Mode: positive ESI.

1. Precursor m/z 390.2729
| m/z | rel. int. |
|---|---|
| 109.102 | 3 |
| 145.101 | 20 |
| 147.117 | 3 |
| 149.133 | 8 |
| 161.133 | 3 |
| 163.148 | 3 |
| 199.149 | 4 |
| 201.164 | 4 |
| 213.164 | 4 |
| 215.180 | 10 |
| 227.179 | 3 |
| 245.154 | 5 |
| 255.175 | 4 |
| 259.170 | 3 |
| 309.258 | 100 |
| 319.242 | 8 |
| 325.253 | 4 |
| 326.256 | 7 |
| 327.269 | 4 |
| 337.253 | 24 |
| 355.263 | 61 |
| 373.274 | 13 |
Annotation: Tentative composition C24H37O4+. The selected precursor is its M+1 isotope peak. Estimated probability 0.78. Retention time: 15.3 min.

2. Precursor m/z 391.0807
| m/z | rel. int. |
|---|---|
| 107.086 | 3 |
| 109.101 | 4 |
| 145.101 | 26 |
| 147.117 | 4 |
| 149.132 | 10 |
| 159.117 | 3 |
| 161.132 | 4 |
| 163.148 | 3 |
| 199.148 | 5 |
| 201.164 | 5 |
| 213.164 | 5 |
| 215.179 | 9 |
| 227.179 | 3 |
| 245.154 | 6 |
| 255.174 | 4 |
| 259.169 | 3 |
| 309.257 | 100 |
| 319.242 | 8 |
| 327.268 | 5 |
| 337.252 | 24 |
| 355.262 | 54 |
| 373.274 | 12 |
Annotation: Tentative composition C20H16NaO7+. This ion alone may not settle the call. Some main peaks are unassigned, so the spectrum may be mixed. Retention time: 15.3 min.

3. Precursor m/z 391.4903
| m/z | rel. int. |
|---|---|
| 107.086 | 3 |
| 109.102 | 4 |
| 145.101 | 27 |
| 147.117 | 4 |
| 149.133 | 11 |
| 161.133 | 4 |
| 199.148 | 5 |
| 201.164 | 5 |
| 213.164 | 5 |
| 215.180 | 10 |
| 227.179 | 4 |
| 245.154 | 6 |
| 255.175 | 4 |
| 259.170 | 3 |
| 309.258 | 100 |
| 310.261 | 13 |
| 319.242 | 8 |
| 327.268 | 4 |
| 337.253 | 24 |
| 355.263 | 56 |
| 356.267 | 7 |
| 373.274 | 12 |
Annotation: Small ions: 149.133 C11H17+, 145.101 C11H13+. Retention time: 15.3 min.

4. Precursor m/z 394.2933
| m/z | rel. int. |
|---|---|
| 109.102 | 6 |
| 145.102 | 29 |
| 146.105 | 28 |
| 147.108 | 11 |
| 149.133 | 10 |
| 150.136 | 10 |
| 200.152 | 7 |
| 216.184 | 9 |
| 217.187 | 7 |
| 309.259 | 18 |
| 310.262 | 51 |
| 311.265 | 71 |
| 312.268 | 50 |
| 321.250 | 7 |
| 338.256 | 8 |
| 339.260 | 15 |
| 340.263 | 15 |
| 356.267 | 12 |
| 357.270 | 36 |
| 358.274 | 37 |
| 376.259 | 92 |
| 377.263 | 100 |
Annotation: Neutral losses: 2 H2O to 358.274, 3 H2O to 340.263. Small ions: 149.133 C11H17+, 145.102 C11H13+, 109.102 C8H13+. Retention time: 15.3 min.

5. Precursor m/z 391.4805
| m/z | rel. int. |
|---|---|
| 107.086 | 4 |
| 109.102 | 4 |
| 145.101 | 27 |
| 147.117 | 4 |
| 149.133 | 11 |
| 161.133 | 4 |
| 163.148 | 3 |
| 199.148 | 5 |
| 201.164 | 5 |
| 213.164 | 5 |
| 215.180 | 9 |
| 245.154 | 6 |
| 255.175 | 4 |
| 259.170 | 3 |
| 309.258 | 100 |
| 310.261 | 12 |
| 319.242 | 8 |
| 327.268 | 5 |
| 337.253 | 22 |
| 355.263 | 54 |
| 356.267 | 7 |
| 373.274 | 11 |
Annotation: Small ions: 149.133 C11H17+, 145.101 C11H13+. Retention time: 15.3 min.

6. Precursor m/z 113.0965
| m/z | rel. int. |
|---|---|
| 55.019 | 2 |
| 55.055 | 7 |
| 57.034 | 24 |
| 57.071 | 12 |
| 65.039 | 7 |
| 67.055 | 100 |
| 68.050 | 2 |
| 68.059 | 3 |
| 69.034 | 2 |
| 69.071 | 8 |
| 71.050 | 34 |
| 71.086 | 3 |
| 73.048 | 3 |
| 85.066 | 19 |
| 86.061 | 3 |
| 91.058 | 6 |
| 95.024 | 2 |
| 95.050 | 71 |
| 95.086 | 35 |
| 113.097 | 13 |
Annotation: Likely formula C7H12O ([M+H]+, ion C7H13O+). Estimated probability 0.77. Retention time: 15.4 min.
Fragment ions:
55.055 C4H7+ loss of C3H6O
57.034 C3H5O+ loss of C4H8
57.071 C4H9+ loss of C3H4O
65.039 C5H5+ loss of C2H8O
67.055 C5H7+ loss of C2H6O
69.071 C5H9+ loss of C2H4O
71.050 C4H7O+ loss of C3H6
85.066 C5H9O+ loss of C2H4
95.086 C7H11+ loss of H2O
113.097 C7H13O+ precursor
Chance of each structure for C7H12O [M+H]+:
0.08 4-Heptenal, CCC=CCCC=O
0.04 1-Hepten-3-one, C=CC(=O)CCCC
0.04 3-ethylpenta-1,4-dien-3-ol, C=CC(O)(C=C)CC
0.03 1,6-Heptadien-4-ol, C=CCC(O)CC=C
0.81 something else

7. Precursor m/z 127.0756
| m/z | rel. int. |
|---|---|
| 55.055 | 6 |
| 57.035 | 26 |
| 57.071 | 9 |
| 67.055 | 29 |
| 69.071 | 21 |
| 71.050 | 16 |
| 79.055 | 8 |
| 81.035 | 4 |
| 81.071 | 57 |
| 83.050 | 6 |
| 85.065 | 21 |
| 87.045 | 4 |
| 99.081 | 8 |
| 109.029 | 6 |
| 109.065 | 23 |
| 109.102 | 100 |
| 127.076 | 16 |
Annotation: Likely formula C7H10O2 ([M+H]+, ion C7H11O2+). Estimated probability 0.88. Retention time: 15.4 min.
Fragment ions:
55.055 C4H7+ loss of C3H4O2
57.035 C3H5O+ loss of C4H6O
57.071 C4H9+ loss of C3H2O2
67.055 C5H7+ loss of C2H4O2
69.071 C5H9+ loss of C2H2O2
71.050 C4H7O+ loss of C3H4O
79.055 C6H7+ loss of CH4O2
81.071 C6H9+ loss of CH2O2
83.050 C5H7O+ loss of C2H4O
85.065 C5H9O+ loss of C2H2O
99.081 C6H11O+ loss of CO
109.065 C7H9O+ loss of H2O
127.076 C7H11O2+ precursor

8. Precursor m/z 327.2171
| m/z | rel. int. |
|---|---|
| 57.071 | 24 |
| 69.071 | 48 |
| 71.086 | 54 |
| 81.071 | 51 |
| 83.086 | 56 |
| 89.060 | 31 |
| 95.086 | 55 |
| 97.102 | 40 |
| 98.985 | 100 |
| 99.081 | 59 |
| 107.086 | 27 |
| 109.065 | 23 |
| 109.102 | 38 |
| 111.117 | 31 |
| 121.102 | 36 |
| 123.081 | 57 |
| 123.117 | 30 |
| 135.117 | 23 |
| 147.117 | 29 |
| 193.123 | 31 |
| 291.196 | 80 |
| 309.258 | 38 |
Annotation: Tentative composition C18H31O5+. Estimated probability 0.63. Retention time: 15.4 min.
Fragment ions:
57.071 C4H9+
69.071 C5H9+
71.086 C5H11+
81.071 C6H9+
83.086 C6H11+
95.086 C7H11+
97.102 C7H13+
99.081 C6H11O+
107.086 C8H11+
109.065 C7H9O+
109.102 C8H13+
111.117 C8H15+
121.102 C9H13+
123.081 C8H11O+
123.117 C9H15+
135.117 C10H15+ loss of C8H16O5
147.117 C11H15+ loss of C7H16O5
193.123 C12H17O2+ loss of C6H14O3
291.196 C18H27O3+ loss of 2 H2O

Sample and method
Organism: Mus musculus
Instrument: Q-Exactive
Preparation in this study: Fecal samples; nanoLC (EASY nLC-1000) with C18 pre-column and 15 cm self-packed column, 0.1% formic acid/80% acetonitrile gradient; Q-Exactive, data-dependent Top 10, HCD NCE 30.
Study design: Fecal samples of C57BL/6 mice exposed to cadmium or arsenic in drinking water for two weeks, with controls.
Sample: strain: C57BL/6; medium: drinking water; method: nanoLC Q-Exactive positive DDA; time: 2 weeks exposure; material: feces
Data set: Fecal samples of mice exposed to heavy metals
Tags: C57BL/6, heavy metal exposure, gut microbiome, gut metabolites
